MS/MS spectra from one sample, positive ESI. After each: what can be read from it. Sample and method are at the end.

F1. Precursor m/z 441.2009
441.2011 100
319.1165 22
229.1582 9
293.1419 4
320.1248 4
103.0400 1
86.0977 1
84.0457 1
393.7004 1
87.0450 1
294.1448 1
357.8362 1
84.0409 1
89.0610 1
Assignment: Ion C23H26N6NaO2+, likely [M+Na]+ of C23H26N6O2; structure open. Class: Benzene and substituted derivatives. Another ion of the same compound would help confirm this. Confidence 0.86. tR 2.3 min.
Peak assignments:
  441.2011 precursor
  320.1248 C16H17N4NaO2+•
  319.1165 C16H16N4NaO2+ loss of C7H10N2
  229.1582 C16H21O+
  87.0450 C4H7O2+

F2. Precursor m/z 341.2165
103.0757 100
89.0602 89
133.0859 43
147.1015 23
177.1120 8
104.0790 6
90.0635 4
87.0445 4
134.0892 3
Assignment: Tentatively COCCOCCOCCOCCOCCOCCOCCO or a related isomer (C15H32O8, [M+H]+). Class: Organooxygen compounds. Confidence 0.52. tR 2.3 min.
Peak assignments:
  177.1120 C8H17O4+ loss of C7H16O4
  147.1015 C7H15O3+ loss of C8H18O5
  103.0757 C5H11O2+
  89.0602 C4H9O2+
Structure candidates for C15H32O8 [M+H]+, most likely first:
  COCCOCCOCCOCCOCCOCCOCCO, p=41%
  not listed, p=59%

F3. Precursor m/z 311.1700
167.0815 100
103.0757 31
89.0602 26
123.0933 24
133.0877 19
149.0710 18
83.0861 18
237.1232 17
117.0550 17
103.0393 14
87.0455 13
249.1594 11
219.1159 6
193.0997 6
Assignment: Tentative composition C13H27O8+. Some main peaks are unassigned, so the spectrum may be mixed. tR 2.0 min.

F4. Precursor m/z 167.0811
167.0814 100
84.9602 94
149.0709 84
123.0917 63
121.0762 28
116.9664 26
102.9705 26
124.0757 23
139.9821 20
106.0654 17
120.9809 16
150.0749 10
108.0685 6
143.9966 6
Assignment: Ion C8H11N2O2+, likely [M+H]+ of C8H10N2O2; structure open. Confidence 0.94. tR 2.3 min.
Peak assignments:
  167.0814 precursor
  149.0709 C8H9N2O+ loss of H2O
  124.0757 C7H10NO+ loss of HNCO
  123.0917 C7H11N2+ loss of CO2
  121.0762 C7H9N2+ loss of CH2O2
  106.0654 C7H8N+ loss of CH3NO2

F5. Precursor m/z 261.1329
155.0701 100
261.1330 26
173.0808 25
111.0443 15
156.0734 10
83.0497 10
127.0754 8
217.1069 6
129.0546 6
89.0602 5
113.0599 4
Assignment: Reads as magnesium adduct ion (MgC12H19N3O2+). Confidence 0.65. tR 2.1 min.

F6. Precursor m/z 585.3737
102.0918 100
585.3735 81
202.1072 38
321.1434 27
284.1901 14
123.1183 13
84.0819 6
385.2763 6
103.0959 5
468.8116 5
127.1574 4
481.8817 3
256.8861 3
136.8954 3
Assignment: Tentative composition C30H53N2O9+. Confidence 0.69. tR 2.0 min.
Peak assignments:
  585.3735 precursor
  321.1434 C16H21N2O5+
  284.1901 C18H24N2O+•
  202.1072 C9H16NO4+
  102.0918 C5H12NO+
  84.0819 C5H10N+
Structure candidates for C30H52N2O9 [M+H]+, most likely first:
  CC1(C)CC(OC(=O)CCC(=O)OC2CC(C)(C)N(CCOC(=O)CCC(=O)O)C(C)(C)C2)CC(C)(C)N1CCO (in silico), p=10%
  not listed, p=90%

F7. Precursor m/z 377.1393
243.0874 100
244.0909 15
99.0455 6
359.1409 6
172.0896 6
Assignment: No confident formula. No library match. tR 2.1 min.

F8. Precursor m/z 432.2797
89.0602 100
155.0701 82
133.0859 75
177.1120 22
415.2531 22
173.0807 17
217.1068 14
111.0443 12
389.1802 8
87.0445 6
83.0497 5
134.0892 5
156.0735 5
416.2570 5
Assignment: [M+NH4]+ of C18H38O10, probably Nonaethylene glycol, OCCOCCOCCOCCOCCOCCOCCOCCOCCO. Class: Organooxygen compounds. Confidence 0.83. tR 2.2 min.
Peak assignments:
  415.2531 C18H39O10+ loss of NH3
  217.1068 C10H17O5+
  177.1120 C8H17O4+
  173.0807 C8H13O4+
  111.0443 C6H7O2+
  89.0602 C4H9O2+
  87.0445 C4H7O2+
  83.0497 C5H7O+
Structure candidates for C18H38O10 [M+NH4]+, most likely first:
  Nonaethylene glycol, OCCOCCOCCOCCOCCOCCOCCOCCOCCO, p=83%
  not listed, p=17%

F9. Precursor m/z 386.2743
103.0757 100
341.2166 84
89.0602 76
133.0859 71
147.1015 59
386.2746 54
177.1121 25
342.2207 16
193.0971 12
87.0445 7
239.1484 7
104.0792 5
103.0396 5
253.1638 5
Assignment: Tentative composition C17H40NO8+. Confidence 0.59. tR 2.3 min.
Peak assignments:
  386.2746 precursor
  341.2166 C15H33O8+ loss of C2H7N
  253.1638 C11H25O6+ loss of C6H15NO2
  239.1484 C10H23O6+ loss of C7H17NO2
  177.1121 C8H17O4+
  147.1015 C7H15O3+
  103.0757 C5H11O2+
  103.0396 C4H7O3+
  89.0602 C4H9O2+
  87.0445 C4H7O2+

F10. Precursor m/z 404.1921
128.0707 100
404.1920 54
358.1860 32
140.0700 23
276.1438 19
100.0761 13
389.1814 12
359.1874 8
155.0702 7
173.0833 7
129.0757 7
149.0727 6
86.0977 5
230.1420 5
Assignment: Tentative composition C18H30NO9+. Confidence 0.61. tR 2.0 min.
Peak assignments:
  404.1920 precursor
  358.1860 C17H28NO7+ loss of CH2O2
  276.1438 C12H22NO6+ loss of C6H8O3
  140.0700 C7H10NO2+
  128.0707 C6H10NO2+
  100.0761 C5H10NO+
Structure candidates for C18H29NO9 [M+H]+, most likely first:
  O=C(O)CCCCC(=O)OCCOCCOC(=O)CCN1CCCC1C(=O)O (in silico), p=10%
  not listed, p=90%

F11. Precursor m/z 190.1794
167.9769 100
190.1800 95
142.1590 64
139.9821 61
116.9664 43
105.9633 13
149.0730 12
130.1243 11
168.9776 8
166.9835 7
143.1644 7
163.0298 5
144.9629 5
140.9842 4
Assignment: Ion C10H24NO2+, likely [M+H]+ of C10H23NO2; structure open. Some main peaks are unassigned, so the spectrum may be mixed. tR 2.0 min.

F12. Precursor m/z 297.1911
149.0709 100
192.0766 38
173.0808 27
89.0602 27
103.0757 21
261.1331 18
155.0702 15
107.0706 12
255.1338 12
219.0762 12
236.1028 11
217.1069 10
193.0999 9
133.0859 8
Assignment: Ion formula C13H29O7+; adduct and structure open. A better scan would help confirm this. Some main peaks are unassigned, so the spectrum may be mixed. tR 2.1 min.

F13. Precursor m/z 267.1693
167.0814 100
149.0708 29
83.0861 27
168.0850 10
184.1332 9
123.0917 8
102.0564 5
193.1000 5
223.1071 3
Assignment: Tentative composition C14H23N2O3+. Confidence 0.86. tR 2.2 min.
Peak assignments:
  184.1332 C10H18NO2+ loss of C4H5NO
  167.0814 C8H11N2O2+ loss of C6H12O
  149.0708 C8H9N2O+ loss of C6H14O2
  123.0917 C7H11N2+ loss of C7H12O3
  83.0861 C6H11+ loss of C8H12N2O3

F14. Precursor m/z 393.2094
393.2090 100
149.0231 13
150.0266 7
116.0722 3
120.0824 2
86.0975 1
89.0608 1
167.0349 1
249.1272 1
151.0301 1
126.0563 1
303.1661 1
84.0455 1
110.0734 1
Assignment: Low-mass fragments fit 89.0608 C4H9O2+, 86.0975 C5H12N+. No confident formula. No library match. tR 2.2 min.

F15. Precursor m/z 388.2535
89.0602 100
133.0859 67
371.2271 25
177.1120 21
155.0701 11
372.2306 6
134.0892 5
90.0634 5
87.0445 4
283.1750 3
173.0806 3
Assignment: [M+NH4]+ of C16H34O9, probably Octaethylene glycol, OCCOCCOCCOCCOCCOCCOCCOCCO. Class: Organooxygen compounds. Confidence 0.89. tR 2.1 min.
Peak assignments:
  371.2271 C16H35O9+ loss of NH3
  177.1120 C8H17O4+
  89.0602 C4H9O2+
Structure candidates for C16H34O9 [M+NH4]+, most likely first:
  Octaethylene glycol, OCCOCCOCCOCCOCCOCCOCCOCCO, p=89%
  not listed, p=11%

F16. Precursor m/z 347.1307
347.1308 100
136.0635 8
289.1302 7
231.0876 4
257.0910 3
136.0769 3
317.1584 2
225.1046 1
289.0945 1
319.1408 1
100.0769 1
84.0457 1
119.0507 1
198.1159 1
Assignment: Ion formula C13H24NaO9+; adduct and structure open. Another ion of the same compound would help confirm this. tR 2.1 min.

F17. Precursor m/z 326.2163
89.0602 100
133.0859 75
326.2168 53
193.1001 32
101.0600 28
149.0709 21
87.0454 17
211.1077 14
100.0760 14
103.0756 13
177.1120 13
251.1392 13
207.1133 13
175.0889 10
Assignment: Ion C14H32NO7+, likely [M+NH4]+ of C14H28O7; structure open. A better scan would help confirm this. Confidence 0.78. tR 2.3 min.
Peak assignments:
  326.2168 precursor
  177.1120 C8H17O4+ loss of C6H15NO3
  103.0756 C5H11O2+
  101.0600 C5H9O2+
  89.0602 C4H9O2+
Structure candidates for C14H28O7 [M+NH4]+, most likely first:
  CCOC(=O)CCOCCOCCOCCOCCOC, p=18%
  not listed, p=82%

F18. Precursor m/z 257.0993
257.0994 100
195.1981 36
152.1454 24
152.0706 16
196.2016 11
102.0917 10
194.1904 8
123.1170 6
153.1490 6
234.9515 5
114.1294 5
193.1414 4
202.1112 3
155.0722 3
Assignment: Ion formula C10H18NaO6+; adduct and structure open. Another ion of the same compound would help confirm this. tR 2.3 min.

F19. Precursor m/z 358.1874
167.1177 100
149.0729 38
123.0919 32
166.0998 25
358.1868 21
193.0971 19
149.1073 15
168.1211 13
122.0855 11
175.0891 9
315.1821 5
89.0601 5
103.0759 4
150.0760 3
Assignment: Ion C18H24N5O3+, likely [M+H]+ of C18H23N5O3; structure open. Confidence 0.87. tR 2.1 min.
Peak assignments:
  358.1868 precursor
  315.1821 C17H23N4O2+ loss of HNCO
  193.0971 C10H13N2O2+ loss of C8H11N3O
  167.1177 C9H15N2O+ loss of C9H9N3O2
  166.0998 C10H14O2+•
  149.1073 C9H13N2+
  123.0919 C7H11N2+
  103.0759 C5H11O2+

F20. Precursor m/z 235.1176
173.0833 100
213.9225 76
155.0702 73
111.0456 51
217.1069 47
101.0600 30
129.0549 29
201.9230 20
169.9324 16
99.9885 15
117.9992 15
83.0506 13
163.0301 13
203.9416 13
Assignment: Ion formula C10H19O6+; adduct and structure open. A better scan would help confirm this. Some main peaks are unassigned, so the spectrum may be mixed. tR 2.1 min.

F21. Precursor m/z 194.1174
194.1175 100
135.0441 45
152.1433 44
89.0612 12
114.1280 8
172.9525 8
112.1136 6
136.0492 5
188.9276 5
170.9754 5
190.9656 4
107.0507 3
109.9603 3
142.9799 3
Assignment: Ion formula C11H16NO2+; adduct and structure open. tR 2.3 min.

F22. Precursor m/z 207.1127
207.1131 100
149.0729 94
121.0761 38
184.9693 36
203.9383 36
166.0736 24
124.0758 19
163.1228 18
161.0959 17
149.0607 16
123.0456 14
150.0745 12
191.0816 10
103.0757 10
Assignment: Ion formula C11H15N2O2+; adduct and structure open. A better scan would help confirm this. tR 2.3 min.

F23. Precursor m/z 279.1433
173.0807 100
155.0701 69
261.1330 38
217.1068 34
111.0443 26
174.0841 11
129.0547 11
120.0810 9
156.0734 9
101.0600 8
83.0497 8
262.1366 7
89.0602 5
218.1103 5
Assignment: Tentatively O=C(CCCCC(=O)OCCOCCO)OCCO or a related isomer (C12H22O7, [M+H]+). Class: Fatty Acyls. Confidence 0.52. tR 2.1 min.
Peak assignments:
  261.1330 C12H21O6+ loss of H2O
  217.1068 C10H17O5+ loss of C2H6O2
  173.0807 C8H13O4+ loss of C4H10O3
  129.0547 C6H9O3+ loss of C6H14O4
  111.0443 C6H7O2+ loss of C6H16O5
  101.0600 C5H9O2+ loss of C7H14O5
  89.0602 C4H9O2+ loss of C8H14O5
  83.0497 C5H7O+ loss of C7H16O6
Structure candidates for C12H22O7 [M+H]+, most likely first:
  O=C(CCCCC(=O)OCCOCCO)OCCO, p=27%
  6-[2-[2-(2-hydroxyethoxy)ethoxy]ethoxy]-6-oxohexanoic acid, O=C(O)CCCCC(=O)OCCOCCOCCO, p=3%
  not listed, p=70%

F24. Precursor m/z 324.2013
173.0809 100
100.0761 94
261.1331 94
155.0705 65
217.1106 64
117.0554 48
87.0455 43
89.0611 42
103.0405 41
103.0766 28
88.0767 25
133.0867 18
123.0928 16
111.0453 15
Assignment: Ion formula C14H30NO7+; adduct and structure open. A better scan would help confirm this. Confidence 0.96. tR 2.1 min.
Peak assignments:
  261.1331 C12H21O6+ loss of C2H9NO
  173.0809 C8H13O4+ loss of C6H17NO3
  117.0554 C5H9O3+
  111.0453 C6H7O2+

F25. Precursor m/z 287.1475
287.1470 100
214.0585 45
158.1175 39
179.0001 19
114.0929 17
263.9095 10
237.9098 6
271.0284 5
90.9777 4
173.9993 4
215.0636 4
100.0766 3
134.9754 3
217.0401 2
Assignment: Tentative composition C13H20N4NaO2+. Another ion of the same compound would help confirm this. Confidence 0.77. tR 2.3 min.
Peak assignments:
  287.1470 precursor
  214.0585 C9H9N3NaO2+ loss of C4H11N
  158.1175 C8H16NO2+ loss of C5H4N3Na
  100.0766 C5H10NO+ loss of C8H10N3NaO

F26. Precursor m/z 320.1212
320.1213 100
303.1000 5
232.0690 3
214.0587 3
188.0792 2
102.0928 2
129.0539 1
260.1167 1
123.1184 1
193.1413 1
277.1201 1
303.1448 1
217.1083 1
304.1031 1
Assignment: Ion C13H19N3NaO5+, likely [M+Na]+ of C13H19N3O5; structure open. tR 2.2 min.

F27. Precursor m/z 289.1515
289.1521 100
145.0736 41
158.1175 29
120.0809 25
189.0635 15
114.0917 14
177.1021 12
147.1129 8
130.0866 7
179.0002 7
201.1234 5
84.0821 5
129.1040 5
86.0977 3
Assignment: Tentative composition C14H22N2NaO3+. Another ion of the same compound would help confirm this. Confidence 0.83. tR 2.1 min.
Peak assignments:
  289.1521 precursor
  201.1234 C9H17N2O3+ loss of C5H5Na
  189.0635 C8H10N2NaO2+ loss of C6H12O
  177.1021 C10H13N2O+ loss of C4H9NaO2
  158.1175 C8H16NO2+ loss of C6H6NNaO
  147.1129 C6H15N2O2+ loss of C8H7NaO
  145.0736 C7H10N2Na+ loss of C7H12O3
  130.0866 C6H12NO2+ loss of C8H10NNaO
  120.0809 C8H10N+ loss of C6H12NNaO3
  114.0917 C6H12NO+ loss of C8H10NNaO2

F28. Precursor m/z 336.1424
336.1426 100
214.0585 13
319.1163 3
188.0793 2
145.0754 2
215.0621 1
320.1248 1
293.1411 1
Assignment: Ion C16H19N5NaO2+, likely [M+Na]+ of C16H19N5O2; structure open. Confidence 0.88. tR 2.2 min.
Peak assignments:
  336.1426 precursor
  319.1163 C16H16N4NaO2+ loss of NH3
  214.0585 C9H9N3NaO2+ loss of C7H10N2
  188.0793 C8H11N3NaO+ loss of C8H8N2O
  145.0754 C9H9N2+ loss of C7H10N3NaO2

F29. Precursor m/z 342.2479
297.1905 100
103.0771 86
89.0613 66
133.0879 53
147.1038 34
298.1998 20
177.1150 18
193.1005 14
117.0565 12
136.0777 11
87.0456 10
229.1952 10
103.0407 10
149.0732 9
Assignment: Tentative composition C15H36NO7+. A better scan would help confirm this. tR 2.1 min.

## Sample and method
Organism: Homo sapiens
MS platform: Q Exactive
Preparation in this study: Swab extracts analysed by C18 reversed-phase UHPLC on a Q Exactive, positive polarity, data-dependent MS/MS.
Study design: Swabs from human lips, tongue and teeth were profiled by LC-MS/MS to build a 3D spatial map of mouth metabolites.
Material: mouth swab
Method: C18 RP-UHPLC, Q Exactive, positive mode
Data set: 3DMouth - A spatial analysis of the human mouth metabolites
